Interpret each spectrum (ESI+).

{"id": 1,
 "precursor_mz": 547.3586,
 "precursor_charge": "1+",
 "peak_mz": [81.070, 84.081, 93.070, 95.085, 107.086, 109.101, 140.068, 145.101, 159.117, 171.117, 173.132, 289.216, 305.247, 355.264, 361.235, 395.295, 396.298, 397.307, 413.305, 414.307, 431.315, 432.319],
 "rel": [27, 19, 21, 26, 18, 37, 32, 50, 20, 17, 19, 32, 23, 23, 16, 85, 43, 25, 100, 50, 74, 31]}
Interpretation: By mass alone: 173.132 C13H17+, 171.117 C13H15+, 159.117 C12H15+, 145.101 C11H13+, 109.101 C8H13+, 107.086 C8H11+, 95.085 C7H11+, 93.070 C7H9+, 84.081 C5H10N+, 81.070 C6H9+. Often a marker: 84.081 (lysine or pipecolate immonium); isomers are possible. No formula scored well. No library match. Observed at 3.5 min.

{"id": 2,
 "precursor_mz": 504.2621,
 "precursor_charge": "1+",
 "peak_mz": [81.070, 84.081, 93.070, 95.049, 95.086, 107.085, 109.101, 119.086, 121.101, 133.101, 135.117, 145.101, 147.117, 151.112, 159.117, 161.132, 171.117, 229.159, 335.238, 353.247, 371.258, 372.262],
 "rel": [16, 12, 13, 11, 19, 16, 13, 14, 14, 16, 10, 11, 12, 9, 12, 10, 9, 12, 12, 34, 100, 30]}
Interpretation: Ion formula C24H42NO8S+; adduct and structure open. Confidence 0.99. Observed at 3.5 min.
Assigned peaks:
m/z 81.070 C6H9+
m/z 93.070 C7H9+
m/z 95.049 C6H7O+
m/z 95.086 C7H11+
m/z 107.085 C8H11+
m/z 109.101 C8H13+
m/z 119.086 C9H11+
m/z 133.101 C10H13+
m/z 135.117 C10H15+
m/z 145.101 C11H13+
m/z 147.117 C11H15+
m/z 151.112 C10H15O+
m/z 159.117 C12H15+
m/z 161.132 C12H17+
m/z 171.117 C13H15+
m/z 229.159 C16H21O+

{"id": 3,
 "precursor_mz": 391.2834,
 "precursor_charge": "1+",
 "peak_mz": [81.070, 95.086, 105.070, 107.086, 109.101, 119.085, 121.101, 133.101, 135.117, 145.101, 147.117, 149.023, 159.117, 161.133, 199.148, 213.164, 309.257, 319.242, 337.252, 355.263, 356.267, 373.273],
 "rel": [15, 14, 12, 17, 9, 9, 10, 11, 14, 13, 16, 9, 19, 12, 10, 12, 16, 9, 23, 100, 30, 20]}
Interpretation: [M+H]+ of C24H38O4; probably 12-Ketolithocholic acid, CC(CCC(=O)O)C1CCC2C3CCC4CC(O)CCC4(C)C3CC(=O)C12C or a near isomer. Confidence 0.81. Observed at 3.6 min.
Assigned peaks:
m/z 81.070 C6H9+
m/z 95.086 C7H11+
m/z 105.070 C8H9+
m/z 107.086 C8H11+
m/z 109.101 C8H13+
m/z 119.085 C9H11+
m/z 133.101 C10H13+
m/z 135.117 C10H15+
m/z 145.101 C11H13+
m/z 147.117 C11H15+
m/z 149.023 C8H5O3+
m/z 159.117 C12H15+
m/z 161.133 C12H17+
m/z 199.148 C15H19+ (loss of C9H20O4)
m/z 213.164 C16H21+ (loss of C8H18O4)
m/z 309.257 C23H33+ (loss of CH6O4)
m/z 319.242 C24H31+ (loss of H8O4)
m/z 337.252 C24H33O+ (loss of 3 H2O)
m/z 355.263 C24H35O2+ (loss of 2 H2O)
m/z 373.273 C24H37O3+ (loss of H2O)
Possible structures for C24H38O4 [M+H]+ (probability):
12-Ketolithocholic acid, CC(CCC(=O)O)C1CCC2C3CCC4CC(O)CCC4(C)C3CC(=O)C12C: 0.28
CC(CCC(=O)O)C1CCC2C3CCC4CCCCC4(C)C3C(=O)C(O)C12C: 0.07
3beta-Hydroxy-11-oxo-5beta-cholan-24-oic Acid, CC(CCC(=O)O)C1CCC2C3CCC4CC(O)CCC4(C)C3C(=O)CC12C: 0.04
3a,7k-chenodeoxy-cholic-acid, CC(CCC(=O)O)C1CCC2C3C(=O)CC4CC(O)CCC4(C)C3CCC12C: 0.04
7beta-Hydroxy-12-oxo-5beta-cholan-24-oic Acid, CC(CCC(=O)O)C1CCC2C3C(O)CC4CCCCC4(C)C3CC(=O)C12C: 0.04
other: 0.53

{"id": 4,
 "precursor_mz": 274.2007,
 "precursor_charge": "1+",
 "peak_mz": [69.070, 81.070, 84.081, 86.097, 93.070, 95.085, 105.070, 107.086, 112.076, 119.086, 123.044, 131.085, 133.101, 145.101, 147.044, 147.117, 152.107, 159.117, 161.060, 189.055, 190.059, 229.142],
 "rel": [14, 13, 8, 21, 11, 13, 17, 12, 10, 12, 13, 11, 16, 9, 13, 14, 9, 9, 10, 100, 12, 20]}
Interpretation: Ion formula C14H28NO4+; adduct and structure open. This scan alone may not settle the call. Confidence 0.90. Observed at 3.5 min.
Assigned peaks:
m/z 69.070 C5H9+
m/z 81.070 C6H9+ (loss of C8H19NO4)
m/z 93.070 C7H9+ (loss of C7H19NO4)
m/z 95.085 C7H11+ (loss of C7H17NO4)
m/z 105.070 C8H9+ (loss of C6H19NO4)
m/z 107.086 C8H11+ (loss of C6H17NO4)
m/z 119.086 C9H11+ (loss of C5H17NO4)
m/z 123.044 C7H7O2+ (loss of C7H21NO2)
m/z 131.085 C10H11+ (loss of C4H17NO4)
m/z 133.101 C10H13+ (loss of C4H15NO4)
m/z 145.101 C11H13+ (loss of C3H15NO4)
m/z 147.117 C11H15+ (loss of C3H13NO4)
m/z 159.117 C12H15+ (loss of C2H13NO4)

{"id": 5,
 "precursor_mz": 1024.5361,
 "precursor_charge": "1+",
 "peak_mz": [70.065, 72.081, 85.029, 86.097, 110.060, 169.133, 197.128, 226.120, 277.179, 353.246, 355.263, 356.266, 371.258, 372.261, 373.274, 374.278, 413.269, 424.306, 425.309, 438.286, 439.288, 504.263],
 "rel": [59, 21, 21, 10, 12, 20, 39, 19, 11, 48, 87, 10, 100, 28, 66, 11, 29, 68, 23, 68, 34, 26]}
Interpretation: By mass alone: 86.097 C5H12N+, 85.029 C4H5O2+, 72.081 C4H10N+, 70.065 C4H8N+. Often a marker: 70.065 (proline immonium); isomers are possible. No formula scored well. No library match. Observed at 3.6 min.

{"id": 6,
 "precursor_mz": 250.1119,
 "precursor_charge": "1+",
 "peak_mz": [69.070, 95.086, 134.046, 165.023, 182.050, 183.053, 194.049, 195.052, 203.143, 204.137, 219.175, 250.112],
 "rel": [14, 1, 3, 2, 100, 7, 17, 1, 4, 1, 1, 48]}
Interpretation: Tentatively N-(3-methylbut-2-enyl)-2-methylsulfanyl-7H-purin-6-amine, CSc1nc(NCC=C(C)C)c2[nH]cnc2n1 (C11H15N5S, [M+H]+). Confidence 0.62. Observed at 3.6 min.
Assigned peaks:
m/z 69.070 C5H9+ (loss of C6H7N5S)
m/z 182.050 C6H8N5S+ (loss of C5H8)
m/z 194.049 C7H8N5S+ (loss of C4H8)
m/z 250.112 C11H16N5S+ precursor
Possible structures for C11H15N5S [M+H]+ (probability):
N-(3-methylbut-2-enyl)-2-methylsulfanyl-7H-purin-6-amine, CSc1nc(NCC=C(C)C)c2[nH]cnc2n1: 0.62
other: 0.38

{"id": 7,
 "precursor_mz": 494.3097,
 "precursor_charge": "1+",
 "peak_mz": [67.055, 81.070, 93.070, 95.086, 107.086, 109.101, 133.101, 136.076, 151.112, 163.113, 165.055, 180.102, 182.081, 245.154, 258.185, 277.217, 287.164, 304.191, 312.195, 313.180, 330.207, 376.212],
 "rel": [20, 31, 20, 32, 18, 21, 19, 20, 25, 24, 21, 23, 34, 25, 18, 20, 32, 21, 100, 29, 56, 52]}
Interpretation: Ion C27H44NO7+, likely [M+H]+ of C27H43NO7; structure open. Confidence 0.72. Observed at 3.6 min.
Assigned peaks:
m/z 67.055 C5H7+
m/z 81.070 C6H9+
m/z 93.070 C7H9+
m/z 95.086 C7H11+
m/z 107.086 C8H11+
m/z 109.101 C8H13+
m/z 133.101 C10H13+
m/z 136.076 C8H10NO+
m/z 151.112 C10H15O+
m/z 163.113 C11H15O+
m/z 165.055 C9H9O3+
m/z 180.102 C10H14NO2+
m/z 182.081 C9H12NO3+
m/z 245.154 C16H21O2+
m/z 258.185 C17H24NO+
m/z 277.217 C18H29O2+
m/z 287.164 C18H23O3+
m/z 304.191 C18H26NO3+ (loss of C9H18O4)
m/z 312.195 C17H28O5+•
m/z 330.207 C20H28NO3+ (loss of C7H16O4)
m/z 376.212 C21H30NO5+ (loss of C6H14O2)

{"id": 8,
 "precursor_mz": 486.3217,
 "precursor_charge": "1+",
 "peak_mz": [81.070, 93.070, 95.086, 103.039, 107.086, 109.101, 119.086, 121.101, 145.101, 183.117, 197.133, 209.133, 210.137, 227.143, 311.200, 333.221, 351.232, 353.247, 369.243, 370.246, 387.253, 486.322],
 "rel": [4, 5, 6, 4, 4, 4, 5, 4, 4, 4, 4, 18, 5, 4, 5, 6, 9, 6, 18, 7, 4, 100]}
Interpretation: Best ion formula, uncertain: C29H44NO5+. Confidence 0.53. Observed at 3.5 min.
Assigned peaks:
m/z 81.070 C6H9+
m/z 93.070 C7H9+
m/z 95.086 C7H11+
m/z 103.039 C4H7O3+
m/z 107.086 C8H11+
m/z 109.101 C8H13+
m/z 119.086 C9H11+
m/z 145.101 C11H13+
m/z 183.117 C14H15+
m/z 197.133 C15H17+
m/z 209.133 C16H17+
m/z 227.143 C16H19O+
m/z 311.200 C21H27O2+ (loss of C8H17NO3)
m/z 351.232 C24H31O2+ (loss of C5H13NO3)
m/z 353.247 C24H33O2+ (loss of C5H11NO3)
m/z 369.243 C24H33O3+ (loss of C5H11NO2)
m/z 387.253 C24H35O4+ (loss of C5H9NO)
m/z 486.322 C29H44NO5+ precursor

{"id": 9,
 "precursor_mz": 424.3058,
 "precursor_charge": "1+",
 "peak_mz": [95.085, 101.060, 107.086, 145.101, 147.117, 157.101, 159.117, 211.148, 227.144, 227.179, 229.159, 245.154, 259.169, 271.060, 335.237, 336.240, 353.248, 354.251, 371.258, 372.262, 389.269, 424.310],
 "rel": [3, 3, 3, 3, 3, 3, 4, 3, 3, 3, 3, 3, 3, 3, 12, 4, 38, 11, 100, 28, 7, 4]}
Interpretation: [M+NH4]+ of C24H38O5; probably 3-Dehydrocholic acid, CC(CCC(=O)O)C1CCC2C3C(O)CC4CC(=O)CCC4(C)C3CC(O)C12C or a near isomer. Confidence 0.88. Observed at 3.6 min.
Assigned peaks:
m/z 335.237 C24H31O+ (loss of H11NO4)
m/z 353.248 C24H33O2+ (loss of H9NO3)
m/z 371.258 C24H35O3+ (loss of 2 H2O + NH3)
m/z 389.269 C24H37O4+ (loss of H2O + NH3)
m/z 424.310 C24H42NO5+ precursor
Possible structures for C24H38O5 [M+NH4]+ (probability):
3-Dehydrocholic acid, CC(CCC(=O)O)C1CCC2C3C(O)CC4CC(=O)CCC4(C)C3CC(O)C12C: 0.39
other: 0.61

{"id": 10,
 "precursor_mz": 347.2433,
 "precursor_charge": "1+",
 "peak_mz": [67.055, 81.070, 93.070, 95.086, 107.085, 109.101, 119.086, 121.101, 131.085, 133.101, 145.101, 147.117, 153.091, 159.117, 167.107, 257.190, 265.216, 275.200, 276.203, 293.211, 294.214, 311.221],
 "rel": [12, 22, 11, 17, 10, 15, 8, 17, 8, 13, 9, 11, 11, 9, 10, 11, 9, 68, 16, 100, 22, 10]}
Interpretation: Ion C18H35O6+, likely [M+H]+ of C18H34O6; structure open. Confidence 1.00. Observed at 3.7 min.
Assigned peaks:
m/z 67.055 C5H7+
m/z 81.070 C6H9+
m/z 93.070 C7H9+
m/z 95.086 C7H11+
m/z 107.085 C8H11+
m/z 109.101 C8H13+
m/z 119.086 C9H11+
m/z 131.085 C10H11+
m/z 133.101 C10H13+
m/z 145.101 C11H13+
m/z 147.117 C11H15+
m/z 153.091 C9H13O2+ (loss of C9H22O4)
m/z 159.117 C12H15+ (loss of C6H20O6)
m/z 167.107 C10H15O2+ (loss of C8H20O4)
m/z 257.190 C18H25O+ (loss of H10O5)
m/z 265.216 C17H29O2+ (loss of CH6O4)
m/z 275.200 C18H27O2+ (loss of H8O4)
m/z 293.211 C18H29O3+ (loss of 3 H2O)
m/z 311.221 C18H31O4+ (loss of 2 H2O)
Possible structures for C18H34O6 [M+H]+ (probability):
Phloionic acid, O=C(O)CCCCCCCC(O)C(O)CCCCCCCC(=O)O: 0.30
other: 0.70

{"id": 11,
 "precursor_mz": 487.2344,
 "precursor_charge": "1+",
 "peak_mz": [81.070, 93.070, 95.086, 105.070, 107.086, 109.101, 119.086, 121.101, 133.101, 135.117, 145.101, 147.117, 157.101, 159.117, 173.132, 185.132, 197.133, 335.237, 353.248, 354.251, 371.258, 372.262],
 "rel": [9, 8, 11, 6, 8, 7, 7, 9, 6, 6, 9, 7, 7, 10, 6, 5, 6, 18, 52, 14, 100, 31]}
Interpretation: Ion C24H39O8S+, likely [M+H]+ of C24H38O8S; structure open. Observed at 3.6 min.

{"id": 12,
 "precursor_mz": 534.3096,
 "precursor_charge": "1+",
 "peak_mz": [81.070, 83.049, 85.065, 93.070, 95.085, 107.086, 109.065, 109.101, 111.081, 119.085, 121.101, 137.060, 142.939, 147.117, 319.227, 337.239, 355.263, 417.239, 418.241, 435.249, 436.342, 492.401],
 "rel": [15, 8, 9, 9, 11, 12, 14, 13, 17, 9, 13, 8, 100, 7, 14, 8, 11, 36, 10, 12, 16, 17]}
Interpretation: By mass alone: 147.117 C11H15+, 119.085 C9H11+, 109.101 C8H13+, 107.086 C8H11+, 95.085 C7H11+, 93.070 C7H9+, 85.065 C5H9O+, 81.070 C6H9+. No formula scored well. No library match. Observed at 3.7 min.

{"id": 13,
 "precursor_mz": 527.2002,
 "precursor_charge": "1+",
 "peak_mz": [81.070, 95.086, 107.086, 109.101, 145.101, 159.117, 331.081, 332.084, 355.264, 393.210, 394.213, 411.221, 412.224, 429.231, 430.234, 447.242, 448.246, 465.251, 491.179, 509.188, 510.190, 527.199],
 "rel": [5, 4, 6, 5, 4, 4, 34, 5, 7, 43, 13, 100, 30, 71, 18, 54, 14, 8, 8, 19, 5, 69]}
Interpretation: Neutral losses: SO3 to 447.242. By mass alone: 107.086 C8H11+. No formula scored well. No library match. Observed at 3.6 min.

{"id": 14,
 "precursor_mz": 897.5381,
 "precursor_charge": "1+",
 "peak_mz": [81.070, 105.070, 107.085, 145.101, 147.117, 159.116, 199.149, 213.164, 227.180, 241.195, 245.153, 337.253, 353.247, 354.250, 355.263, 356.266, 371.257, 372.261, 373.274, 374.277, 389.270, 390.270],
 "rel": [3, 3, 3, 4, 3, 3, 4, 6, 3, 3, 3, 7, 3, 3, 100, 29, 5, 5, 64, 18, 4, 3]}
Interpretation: Best ion formula, uncertain: C48H78N2NaO12+. This ion alone may not settle the call. Confidence 0.52. Observed at 3.7 min.
Assigned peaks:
m/z 213.164 C16H21+
m/z 337.253 C24H33O+
m/z 355.263 C24H35O2+

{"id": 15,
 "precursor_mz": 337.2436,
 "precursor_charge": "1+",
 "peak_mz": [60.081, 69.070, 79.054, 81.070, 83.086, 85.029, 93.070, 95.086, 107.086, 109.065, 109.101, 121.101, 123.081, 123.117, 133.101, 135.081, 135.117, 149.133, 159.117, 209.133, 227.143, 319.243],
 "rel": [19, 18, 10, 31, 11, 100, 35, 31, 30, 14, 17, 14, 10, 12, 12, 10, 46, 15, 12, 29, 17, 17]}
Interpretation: By mass alone: 135.117 C10H15+, 133.101 C10H13+, 123.117 C9H15+, 109.101 C8H13+, 107.086 C8H11+, 95.086 C7H11+, 93.070 C7H9+, 85.029 C4H5O2+, 83.086 C6H11+, 81.070 C6H9+, 79.054 C6H7+, 69.070 C5H9+, 60.081 C3H10N+. Often a marker: 85.029 (the acylcarnitine marker); isomers are possible. Tentative formulas, best first: C14H33N4O5+, score 0.08. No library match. Observed at 3.7 min.

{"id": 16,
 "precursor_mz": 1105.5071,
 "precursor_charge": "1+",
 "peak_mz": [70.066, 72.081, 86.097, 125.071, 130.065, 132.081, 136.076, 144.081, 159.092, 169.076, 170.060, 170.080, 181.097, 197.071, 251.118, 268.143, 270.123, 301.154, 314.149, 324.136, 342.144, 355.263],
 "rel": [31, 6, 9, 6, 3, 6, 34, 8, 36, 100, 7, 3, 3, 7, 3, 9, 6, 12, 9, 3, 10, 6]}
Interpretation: By mass alone: 159.092 C10H11N2+, 144.081 C10H10N+, 132.081 C9H10N+, 86.097 C5H12N+, 72.081 C4H10N+, 70.066 C4H8N+. Often a marker: 159.092 (tryptophan immonium), 70.066 (proline immonium); isomers are possible. No formula scored well. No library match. Observed at 3.6 min.

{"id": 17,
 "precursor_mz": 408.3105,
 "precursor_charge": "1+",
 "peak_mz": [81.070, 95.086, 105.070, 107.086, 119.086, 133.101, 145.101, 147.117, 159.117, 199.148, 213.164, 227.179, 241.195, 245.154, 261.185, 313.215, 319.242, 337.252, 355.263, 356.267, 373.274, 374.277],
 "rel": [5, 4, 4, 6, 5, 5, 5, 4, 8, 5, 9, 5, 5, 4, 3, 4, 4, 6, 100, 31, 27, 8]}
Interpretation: Tentatively 7alpha-hydroxy-3-oxo-5beta-cholan-24-oate, CC(CCC(=O)O)C1CCC2C3C(O)CC4CC(=O)CCC4(C)C3CCC12C or a related isomer (C24H38O4, [M+NH4]+). Confidence 0.69. Observed at 3.6 min.
Assigned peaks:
m/z 81.070 C6H9+
m/z 95.086 C7H11+
m/z 105.070 C8H9+
m/z 107.086 C8H11+
m/z 119.086 C9H11+
m/z 133.101 C10H13+
m/z 145.101 C11H13+
m/z 159.117 C12H15+
m/z 199.148 C15H19+
m/z 213.164 C16H21+ (loss of C8H21NO4)
m/z 319.242 C24H31+ (loss of H11NO4)
m/z 337.252 C24H33O+ (loss of H9NO3)
m/z 355.263 C24H35O2+ (loss of 2 H2O + NH3)
m/z 373.274 C24H37O3+ (loss of H2O + NH3)
Possible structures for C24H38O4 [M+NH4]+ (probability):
Apocholic acid, CC(CCC(=O)O)C1CCC2=C3CCC4CC(O)CCC4(C)C3CC(O)C21C: 0.30
7alpha-hydroxy-3-oxo-5beta-cholan-24-oate, CC(CCC(=O)O)C1CCC2C3C(O)CC4CC(=O)CCC4(C)C3CCC12C: 0.12
other: 0.58

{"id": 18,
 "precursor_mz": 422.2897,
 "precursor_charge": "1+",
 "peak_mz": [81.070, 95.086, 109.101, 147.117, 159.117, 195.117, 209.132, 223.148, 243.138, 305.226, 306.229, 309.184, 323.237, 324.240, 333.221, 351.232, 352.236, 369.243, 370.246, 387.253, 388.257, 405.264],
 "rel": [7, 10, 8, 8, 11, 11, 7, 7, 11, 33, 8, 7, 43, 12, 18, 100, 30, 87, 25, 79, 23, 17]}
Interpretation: Tentatively 3a-7,12-diketo-cholanic-acid, CC(CCC(=O)O)C1CCC2C3C(=O)CC4CC(O)CCC4(C)C3CC(=O)C12C or a related isomer (C24H36O5, [M+NH4]+). Class: Steroids and steroid derivatives. Confidence 0.65. Observed at 3.8 min.
Assigned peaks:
m/z 81.070 C6H9+
m/z 95.086 C7H11+
m/z 109.101 C8H13+
m/z 147.117 C11H15+
m/z 159.117 C12H15+
m/z 195.117 C15H15+
m/z 209.132 C16H17+
m/z 223.148 C17H19+ (loss of C7H21NO5)
m/z 305.226 C23H29+ (loss of CH11NO5)
m/z 309.184 C21H25O2+ (loss of C3H15NO3)
m/z 323.237 C23H31O+ (loss of CH9NO4)
m/z 333.221 C24H29O+ (loss of H11NO4)
m/z 351.232 C24H31O2+ (loss of H9NO3)
m/z 369.243 C24H33O3+ (loss of 2 H2O + NH3)
m/z 387.253 C24H35O4+ (loss of H2O + NH3)
m/z 405.264 C24H37O5+ (loss of NH3)
Possible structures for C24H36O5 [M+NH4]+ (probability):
3a-7,12-diketo-cholanic-acid, CC(CCC(=O)O)C1CCC2C3C(=O)CC4CC(O)CCC4(C)C3CC(=O)C12C: 0.34
3alpha-Hydroxy-1,7-dioxo-5beta-cholan-24-oic Acid, CC(CCC(=O)O)C1CCC2C3C(=O)CC4CC(O)CC(=O)C4(C)C3CCC12C: 0.05
CC(CCC(=O)O)C1CCC2C3CC(=O)C4CC(=O)CCC4(C)C3CC(O)C12C: 0.03
other: 0.58

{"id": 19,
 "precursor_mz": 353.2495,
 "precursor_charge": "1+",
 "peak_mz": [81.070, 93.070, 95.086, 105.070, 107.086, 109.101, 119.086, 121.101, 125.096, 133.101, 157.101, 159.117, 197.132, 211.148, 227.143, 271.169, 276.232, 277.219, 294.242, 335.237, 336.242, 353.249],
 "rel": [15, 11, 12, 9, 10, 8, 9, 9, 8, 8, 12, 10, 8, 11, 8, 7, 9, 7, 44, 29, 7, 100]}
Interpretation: Ion C24H33O2+, likely [M+H-2H2O]+ of C24H36O4; structure open. Confidence 0.85. Observed at 3.6 min.
Assigned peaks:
m/z 81.070 C6H9+
m/z 93.070 C7H9+
m/z 95.086 C7H11+
m/z 105.070 C8H9+
m/z 107.086 C8H11+
m/z 109.101 C8H13+
m/z 119.086 C9H11+
m/z 125.096 C8H13O+
m/z 133.101 C10H13+
m/z 157.101 C12H13+ (loss of C12H20O2)
m/z 159.117 C12H15+ (loss of C12H18O2)
m/z 197.132 C15H17+ (loss of C9H16O2)
m/z 211.148 C16H19+ (loss of C8H14O2)
m/z 227.143 C16H19O+ (loss of C8H14O)
m/z 271.169 C18H23O2+ (loss of C6H10)
m/z 335.237 C24H31O+ (loss of H2O)
m/z 353.249 C24H33O2+ precursor

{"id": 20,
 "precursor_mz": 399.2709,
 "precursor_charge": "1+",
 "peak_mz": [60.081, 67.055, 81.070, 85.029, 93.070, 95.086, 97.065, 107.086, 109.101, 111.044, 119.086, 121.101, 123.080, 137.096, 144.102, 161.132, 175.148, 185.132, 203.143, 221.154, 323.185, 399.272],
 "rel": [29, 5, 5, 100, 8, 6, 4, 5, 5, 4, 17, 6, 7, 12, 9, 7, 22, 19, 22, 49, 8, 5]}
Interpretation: Best ion formula, uncertain: C20H40NaO6+. This ion alone may not settle the call. Confidence 0.65. Observed at 3.5 min.
Assigned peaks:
m/z 67.055 C5H7+
m/z 81.070 C6H9+
m/z 85.029 C4H5O2+
m/z 93.070 C7H9+
m/z 95.086 C7H11+
m/z 107.086 C8H11+
m/z 109.101 C8H13+
m/z 119.086 C9H11+
m/z 123.080 C8H11O+
m/z 137.096 C9H13O+
m/z 161.132 C12H17+
m/z 175.148 C13H19+
m/z 185.132 C14H17+
m/z 203.143 C14H19O+ (loss of C6H21NaO5)
m/z 399.272 C20H40NaO6+ precursor

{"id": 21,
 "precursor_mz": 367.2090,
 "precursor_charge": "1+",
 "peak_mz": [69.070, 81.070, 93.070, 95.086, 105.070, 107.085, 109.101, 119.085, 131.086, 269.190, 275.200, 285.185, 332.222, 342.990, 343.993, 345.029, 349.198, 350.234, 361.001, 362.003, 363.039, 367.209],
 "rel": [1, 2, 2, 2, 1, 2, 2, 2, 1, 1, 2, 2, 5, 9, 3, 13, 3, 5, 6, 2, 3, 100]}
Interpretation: Ion C18H32NaO6+, likely [M+Na]+ of C18H32O6; structure open. Observed at 3.5 min.

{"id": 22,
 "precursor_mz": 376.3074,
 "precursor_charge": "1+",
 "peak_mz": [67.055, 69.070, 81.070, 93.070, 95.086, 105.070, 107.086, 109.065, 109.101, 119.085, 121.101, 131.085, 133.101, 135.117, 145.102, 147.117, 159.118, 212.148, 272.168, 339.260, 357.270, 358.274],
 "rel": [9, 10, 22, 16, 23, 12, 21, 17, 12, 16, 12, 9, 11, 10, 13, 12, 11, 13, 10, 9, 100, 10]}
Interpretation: Best ion formula, uncertain: C20H42NO5+. This scan alone may not settle the call. Confidence 0.69. Observed at 3.8 min.
Assigned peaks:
m/z 67.055 C5H7+
m/z 69.070 C5H9+
m/z 81.070 C6H9+
m/z 93.070 C7H9+
m/z 95.086 C7H11+
m/z 105.070 C8H9+
m/z 107.086 C8H11+
m/z 109.065 C7H9O+
m/z 109.101 C8H13+
m/z 119.085 C9H11+
m/z 131.085 C10H11+
m/z 133.101 C10H13+
m/z 135.117 C10H15+
m/z 145.102 C11H13+
m/z 147.117 C11H15+
m/z 159.118 C12H15+

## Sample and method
Source: Mus musculus
MS platform: Q Exactive
Study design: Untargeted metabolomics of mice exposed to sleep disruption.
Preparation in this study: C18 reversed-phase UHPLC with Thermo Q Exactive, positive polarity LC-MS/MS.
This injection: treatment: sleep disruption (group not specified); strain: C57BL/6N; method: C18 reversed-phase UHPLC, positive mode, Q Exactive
Dataset: ONR MouseStudy
